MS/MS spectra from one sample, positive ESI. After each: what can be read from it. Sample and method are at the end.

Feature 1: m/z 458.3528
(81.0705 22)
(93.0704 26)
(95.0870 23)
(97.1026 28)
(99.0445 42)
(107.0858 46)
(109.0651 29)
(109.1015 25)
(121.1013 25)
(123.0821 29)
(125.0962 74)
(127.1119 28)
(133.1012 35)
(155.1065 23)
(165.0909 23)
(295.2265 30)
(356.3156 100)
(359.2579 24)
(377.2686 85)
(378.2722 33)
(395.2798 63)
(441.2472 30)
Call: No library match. No confident formula. Small ions: 133.1012 C10H13+, 127.1119 C8H15O+, 125.0962 C8H13O+, 121.1013 C9H13+, 109.1015 C8H13+, 109.0651 C7H9O+, 107.0858 C8H11+, 99.0445 C5H7O2+, 93.0704 C7H9+, 81.0705 C6H9+. Eluted at 247 s.

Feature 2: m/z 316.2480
(81.0704 45) = C6H9+
(83.0861 60) = C6H11+
(85.0290 77) = C4H5O2+
(91.0557 31)
(93.0704 100) = C7H9+
(95.0860 75) = C7H11+
(97.1026 27)
(104.0710 31) = C4H10NO2+
(107.0871 41)
(109.0652 29) = C7H9O+
(109.1018 36) = C8H13+
(111.0807 75) = C7H11O+
(115.0869 38)
(125.0962 47) = C8H13O+
(129.0913 64) = C7H13O2+
(133.1026 26)
(149.0617 35)
(175.0989 28)
(198.1884 29)
(212.2010 89) = C13H26NO+
(283.1951 26)
(316.2523 35) = C17H34NO4+ precursor
Call: The ion is C17H34NO4+. This scan alone may not settle the call. Eluted at 248 s.

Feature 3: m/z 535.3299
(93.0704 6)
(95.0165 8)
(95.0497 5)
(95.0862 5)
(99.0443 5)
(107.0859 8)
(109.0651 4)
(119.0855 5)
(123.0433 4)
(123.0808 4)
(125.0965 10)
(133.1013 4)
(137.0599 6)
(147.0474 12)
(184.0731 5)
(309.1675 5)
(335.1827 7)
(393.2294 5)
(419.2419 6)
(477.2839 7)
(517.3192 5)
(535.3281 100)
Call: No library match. No confident formula. Losses from the precursor: H2O to 517.3192. Small ions: 133.1013 C10H13+, 125.0965 C8H13O+, 123.0808 C8H11O+, 119.0855 C9H11+, 109.0651 C7H9O+, 107.0859 C8H11+, 99.0443 C5H7O2+, 95.0862 C7H11+, 95.0497 C6H7O+, 93.0704 C7H9+. Eluted at 249 s.

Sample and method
Sample origin: Homo sapiens
Acquired on: Q Exactive
Preparation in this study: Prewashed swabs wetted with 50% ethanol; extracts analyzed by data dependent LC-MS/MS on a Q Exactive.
Extract: 50% ethanol swab
Material: skin and surface swab
Dataset: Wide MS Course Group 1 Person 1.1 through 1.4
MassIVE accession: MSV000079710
